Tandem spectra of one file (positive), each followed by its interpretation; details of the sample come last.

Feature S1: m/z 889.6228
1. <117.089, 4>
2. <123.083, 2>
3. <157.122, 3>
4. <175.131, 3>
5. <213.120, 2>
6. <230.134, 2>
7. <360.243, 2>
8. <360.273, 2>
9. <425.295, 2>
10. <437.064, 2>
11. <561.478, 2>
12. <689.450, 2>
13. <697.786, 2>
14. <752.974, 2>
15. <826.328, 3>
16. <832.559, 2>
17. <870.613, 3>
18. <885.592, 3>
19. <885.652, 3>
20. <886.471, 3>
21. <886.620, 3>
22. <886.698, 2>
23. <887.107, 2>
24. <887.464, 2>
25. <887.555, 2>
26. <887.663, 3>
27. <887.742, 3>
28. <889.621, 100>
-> Ion formula probably C46H90NaO14+. A better scan would help confirm this. It comes off at 8.6 min.

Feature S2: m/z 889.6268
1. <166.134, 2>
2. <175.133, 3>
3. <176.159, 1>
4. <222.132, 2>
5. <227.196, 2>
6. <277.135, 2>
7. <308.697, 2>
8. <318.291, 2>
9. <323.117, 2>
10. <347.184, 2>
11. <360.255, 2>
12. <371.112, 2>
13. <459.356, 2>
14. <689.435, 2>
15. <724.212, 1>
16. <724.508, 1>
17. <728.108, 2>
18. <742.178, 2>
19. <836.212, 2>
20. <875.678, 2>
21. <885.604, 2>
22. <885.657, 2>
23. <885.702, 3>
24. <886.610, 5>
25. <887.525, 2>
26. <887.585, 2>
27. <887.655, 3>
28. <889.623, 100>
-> Ion formula probably C46H90NaO14+. A better scan would help confirm this. It comes off at 8.7 min.

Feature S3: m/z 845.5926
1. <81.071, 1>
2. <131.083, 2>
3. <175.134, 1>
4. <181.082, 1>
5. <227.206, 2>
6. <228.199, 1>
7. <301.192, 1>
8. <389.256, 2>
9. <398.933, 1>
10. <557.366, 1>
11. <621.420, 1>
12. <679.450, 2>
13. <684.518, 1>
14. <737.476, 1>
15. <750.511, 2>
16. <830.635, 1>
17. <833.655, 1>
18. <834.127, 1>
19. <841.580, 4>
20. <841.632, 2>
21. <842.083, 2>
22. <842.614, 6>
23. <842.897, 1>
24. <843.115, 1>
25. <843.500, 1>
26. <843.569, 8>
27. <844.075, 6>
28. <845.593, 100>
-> Ion formula probably C44H86NaO13+. A better scan would help confirm this. It comes off at 8.7 min.

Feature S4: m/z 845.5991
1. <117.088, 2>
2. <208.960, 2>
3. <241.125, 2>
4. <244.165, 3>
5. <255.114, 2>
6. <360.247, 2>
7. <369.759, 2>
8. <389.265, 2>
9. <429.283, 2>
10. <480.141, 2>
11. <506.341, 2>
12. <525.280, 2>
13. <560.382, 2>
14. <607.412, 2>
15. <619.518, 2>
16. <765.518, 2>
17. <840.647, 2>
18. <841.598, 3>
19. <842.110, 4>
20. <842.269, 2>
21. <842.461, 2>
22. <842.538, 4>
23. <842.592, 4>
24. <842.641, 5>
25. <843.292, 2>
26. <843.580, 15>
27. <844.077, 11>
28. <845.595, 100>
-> Ion formula probably C44H86NaO13+. A better scan would help confirm this. It comes off at 8.7 min.

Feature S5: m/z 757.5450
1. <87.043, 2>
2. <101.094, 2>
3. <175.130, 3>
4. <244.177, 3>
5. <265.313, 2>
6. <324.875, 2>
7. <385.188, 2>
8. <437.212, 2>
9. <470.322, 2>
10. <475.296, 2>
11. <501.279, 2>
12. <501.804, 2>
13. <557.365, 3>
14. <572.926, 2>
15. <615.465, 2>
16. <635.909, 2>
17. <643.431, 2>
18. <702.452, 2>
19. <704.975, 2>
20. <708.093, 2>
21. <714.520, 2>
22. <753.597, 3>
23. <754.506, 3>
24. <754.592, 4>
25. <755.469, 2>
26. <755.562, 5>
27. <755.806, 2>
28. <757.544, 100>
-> Ion formula probably C40H78NaO11+. Another ion of the same compound would help confirm this. It comes off at 8.8 min.

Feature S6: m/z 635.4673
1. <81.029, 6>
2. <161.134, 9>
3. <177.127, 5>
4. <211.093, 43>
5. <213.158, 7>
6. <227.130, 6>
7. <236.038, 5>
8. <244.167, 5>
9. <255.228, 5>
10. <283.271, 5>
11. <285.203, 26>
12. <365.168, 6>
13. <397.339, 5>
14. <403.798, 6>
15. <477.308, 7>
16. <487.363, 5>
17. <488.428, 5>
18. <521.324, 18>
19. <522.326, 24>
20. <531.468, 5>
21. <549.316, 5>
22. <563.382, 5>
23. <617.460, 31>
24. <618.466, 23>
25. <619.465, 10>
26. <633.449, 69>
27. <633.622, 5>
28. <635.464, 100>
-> Ion formula probably C41H63O5+. A better scan would help confirm this. It comes off at 8.8 min.

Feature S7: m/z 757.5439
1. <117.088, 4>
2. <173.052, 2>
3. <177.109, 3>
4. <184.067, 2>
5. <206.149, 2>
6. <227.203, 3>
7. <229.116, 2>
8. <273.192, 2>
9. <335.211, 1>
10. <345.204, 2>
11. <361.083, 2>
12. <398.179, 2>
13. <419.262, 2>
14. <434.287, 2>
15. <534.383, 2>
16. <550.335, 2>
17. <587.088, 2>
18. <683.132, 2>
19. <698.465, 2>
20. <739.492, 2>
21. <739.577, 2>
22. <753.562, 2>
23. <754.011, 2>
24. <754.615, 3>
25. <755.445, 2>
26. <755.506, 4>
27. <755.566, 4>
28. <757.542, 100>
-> Ion formula probably C40H78NaO11+. Another ion of the same compound would help confirm this. It comes off at 8.8 min.

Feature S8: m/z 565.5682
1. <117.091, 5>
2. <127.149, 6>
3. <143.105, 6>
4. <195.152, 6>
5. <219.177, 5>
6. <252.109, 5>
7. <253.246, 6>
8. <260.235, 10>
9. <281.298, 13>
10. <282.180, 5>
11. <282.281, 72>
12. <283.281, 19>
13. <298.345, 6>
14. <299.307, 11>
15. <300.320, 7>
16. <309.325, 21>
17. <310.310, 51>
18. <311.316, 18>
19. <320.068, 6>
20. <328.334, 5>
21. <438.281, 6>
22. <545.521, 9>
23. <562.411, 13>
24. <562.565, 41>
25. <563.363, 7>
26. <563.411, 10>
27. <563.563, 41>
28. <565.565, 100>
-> Ion formula probably C36H73N2O2+. A better scan would help confirm this. It comes off at 8.8 min.

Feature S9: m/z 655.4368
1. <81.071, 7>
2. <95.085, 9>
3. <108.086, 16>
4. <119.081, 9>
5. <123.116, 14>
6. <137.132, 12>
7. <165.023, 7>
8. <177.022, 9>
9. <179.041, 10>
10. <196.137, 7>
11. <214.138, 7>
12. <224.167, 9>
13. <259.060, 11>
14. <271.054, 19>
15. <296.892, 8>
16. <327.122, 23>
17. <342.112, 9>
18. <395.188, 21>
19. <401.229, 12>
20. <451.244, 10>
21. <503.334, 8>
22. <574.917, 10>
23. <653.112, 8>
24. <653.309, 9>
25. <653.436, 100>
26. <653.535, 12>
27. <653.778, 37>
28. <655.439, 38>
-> Low-mass fragments fit 137.132 C10H17+, 123.116 C9H15+, 119.081 C4H11N2O2+, 95.085 C7H11+. It comes off at 8.8 min.

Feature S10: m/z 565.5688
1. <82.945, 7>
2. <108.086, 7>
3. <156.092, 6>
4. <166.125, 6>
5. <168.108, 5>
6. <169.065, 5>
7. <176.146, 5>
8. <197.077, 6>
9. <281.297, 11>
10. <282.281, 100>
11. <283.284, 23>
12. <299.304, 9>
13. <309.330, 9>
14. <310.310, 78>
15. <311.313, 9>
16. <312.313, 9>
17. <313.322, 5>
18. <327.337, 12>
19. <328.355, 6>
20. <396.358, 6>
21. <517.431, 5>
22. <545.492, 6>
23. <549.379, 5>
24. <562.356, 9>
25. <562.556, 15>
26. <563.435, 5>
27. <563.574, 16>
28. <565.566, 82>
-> The ion is C36H73N2O2+. A better scan would help confirm this. It comes off at 8.8 min.

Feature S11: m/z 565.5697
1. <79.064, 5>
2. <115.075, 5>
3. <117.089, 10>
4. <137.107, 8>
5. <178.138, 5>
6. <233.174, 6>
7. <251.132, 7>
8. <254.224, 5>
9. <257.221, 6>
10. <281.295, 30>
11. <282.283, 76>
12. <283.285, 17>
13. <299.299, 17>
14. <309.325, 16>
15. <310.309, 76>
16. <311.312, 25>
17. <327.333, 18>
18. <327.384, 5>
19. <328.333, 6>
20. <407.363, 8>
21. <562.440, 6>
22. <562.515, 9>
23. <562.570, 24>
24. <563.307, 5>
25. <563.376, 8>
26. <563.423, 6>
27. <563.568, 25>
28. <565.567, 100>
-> The ion is C36H73N2O2+. A better scan would help confirm this. It comes off at 8.8 min.

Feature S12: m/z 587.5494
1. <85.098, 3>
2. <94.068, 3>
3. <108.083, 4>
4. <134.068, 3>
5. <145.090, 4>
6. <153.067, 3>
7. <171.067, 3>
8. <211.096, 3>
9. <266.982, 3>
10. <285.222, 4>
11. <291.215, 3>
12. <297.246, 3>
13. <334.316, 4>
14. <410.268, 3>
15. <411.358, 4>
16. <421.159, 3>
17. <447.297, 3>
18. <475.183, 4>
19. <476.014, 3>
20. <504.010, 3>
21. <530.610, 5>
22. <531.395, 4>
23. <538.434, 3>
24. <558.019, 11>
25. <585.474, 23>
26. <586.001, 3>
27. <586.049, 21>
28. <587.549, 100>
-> Ion formula probably C36H72N2NaO2+. Another ion of the same compound would help confirm this. It comes off at 8.9 min.

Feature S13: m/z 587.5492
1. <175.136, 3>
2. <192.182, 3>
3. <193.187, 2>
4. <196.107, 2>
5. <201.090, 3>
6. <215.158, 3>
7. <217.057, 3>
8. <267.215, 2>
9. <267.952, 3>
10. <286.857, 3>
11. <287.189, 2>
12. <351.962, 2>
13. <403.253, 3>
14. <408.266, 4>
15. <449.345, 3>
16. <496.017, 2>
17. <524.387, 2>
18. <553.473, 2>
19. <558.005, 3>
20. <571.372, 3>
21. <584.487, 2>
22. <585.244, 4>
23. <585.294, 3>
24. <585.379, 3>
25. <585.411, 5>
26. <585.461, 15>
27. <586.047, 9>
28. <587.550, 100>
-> Ion formula probably C36H72N2NaO2+. Another ion of the same compound would help confirm this. It comes off at 8.9 min.

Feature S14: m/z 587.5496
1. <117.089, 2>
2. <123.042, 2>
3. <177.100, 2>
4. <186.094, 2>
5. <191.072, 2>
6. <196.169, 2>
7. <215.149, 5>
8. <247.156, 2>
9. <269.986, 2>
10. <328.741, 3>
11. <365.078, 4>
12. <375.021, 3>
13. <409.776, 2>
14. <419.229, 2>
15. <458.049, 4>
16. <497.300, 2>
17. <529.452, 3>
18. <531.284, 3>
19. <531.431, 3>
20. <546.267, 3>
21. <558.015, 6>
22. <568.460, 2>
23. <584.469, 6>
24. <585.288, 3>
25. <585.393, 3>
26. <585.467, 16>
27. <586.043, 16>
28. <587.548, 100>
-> Ion formula probably C36H72N2NaO2+. Another ion of the same compound would help confirm this. It comes off at 8.9 min.

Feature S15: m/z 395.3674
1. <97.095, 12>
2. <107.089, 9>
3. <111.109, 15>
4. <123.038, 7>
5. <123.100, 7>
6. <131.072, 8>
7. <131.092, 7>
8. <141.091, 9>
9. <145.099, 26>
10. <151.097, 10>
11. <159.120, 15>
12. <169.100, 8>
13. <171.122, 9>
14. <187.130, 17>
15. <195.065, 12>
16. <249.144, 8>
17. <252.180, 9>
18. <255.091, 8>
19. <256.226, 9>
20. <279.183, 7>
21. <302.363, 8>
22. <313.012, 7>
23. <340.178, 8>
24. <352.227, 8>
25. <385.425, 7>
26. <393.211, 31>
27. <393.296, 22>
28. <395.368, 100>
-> The ion is C29H47+. A better scan would help confirm this. Some main peaks are unassigned, so the spectrum may be mixed. It comes off at 9.1 min.

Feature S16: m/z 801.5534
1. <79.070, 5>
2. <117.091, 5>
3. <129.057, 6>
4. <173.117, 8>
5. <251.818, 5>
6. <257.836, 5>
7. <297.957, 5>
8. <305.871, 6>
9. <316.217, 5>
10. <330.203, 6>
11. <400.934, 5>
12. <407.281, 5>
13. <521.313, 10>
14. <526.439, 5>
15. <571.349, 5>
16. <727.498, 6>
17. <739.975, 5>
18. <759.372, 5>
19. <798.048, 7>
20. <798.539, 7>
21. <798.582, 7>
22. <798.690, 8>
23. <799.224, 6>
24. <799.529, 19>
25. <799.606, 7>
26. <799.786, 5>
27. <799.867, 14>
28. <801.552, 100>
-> Low-mass fragments fit 173.117 C9H17O3+, 117.091 C6H13O2+. It comes off at 9.2 min.

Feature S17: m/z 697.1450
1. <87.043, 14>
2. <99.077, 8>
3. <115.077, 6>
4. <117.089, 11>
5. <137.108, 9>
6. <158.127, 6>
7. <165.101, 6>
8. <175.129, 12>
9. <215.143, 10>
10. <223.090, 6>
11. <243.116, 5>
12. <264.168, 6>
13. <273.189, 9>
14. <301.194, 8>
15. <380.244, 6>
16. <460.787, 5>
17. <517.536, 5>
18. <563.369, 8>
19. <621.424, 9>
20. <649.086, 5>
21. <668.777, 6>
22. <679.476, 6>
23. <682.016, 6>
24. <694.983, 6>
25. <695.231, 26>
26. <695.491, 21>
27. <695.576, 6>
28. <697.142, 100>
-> Low-mass fragments fit 137.108 C8H13N2+, 87.043 C4H7O2+. It comes off at 9.4 min.

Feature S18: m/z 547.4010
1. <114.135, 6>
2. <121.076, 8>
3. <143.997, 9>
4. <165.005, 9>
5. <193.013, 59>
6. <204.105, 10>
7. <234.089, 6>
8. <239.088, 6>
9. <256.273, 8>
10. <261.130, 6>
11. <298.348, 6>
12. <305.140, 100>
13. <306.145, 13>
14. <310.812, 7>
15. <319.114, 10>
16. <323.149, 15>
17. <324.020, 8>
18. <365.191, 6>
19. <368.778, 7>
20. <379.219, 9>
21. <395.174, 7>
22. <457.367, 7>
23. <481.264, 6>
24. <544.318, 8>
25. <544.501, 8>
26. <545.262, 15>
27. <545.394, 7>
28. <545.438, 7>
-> Ion formula probably C33H55O6+. It comes off at 9.6 min.

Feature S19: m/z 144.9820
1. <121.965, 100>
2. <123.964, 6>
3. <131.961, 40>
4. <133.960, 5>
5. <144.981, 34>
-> Likely inorganic or metal-containing ion. Confidence 0.80. It comes off at 9.7 min.
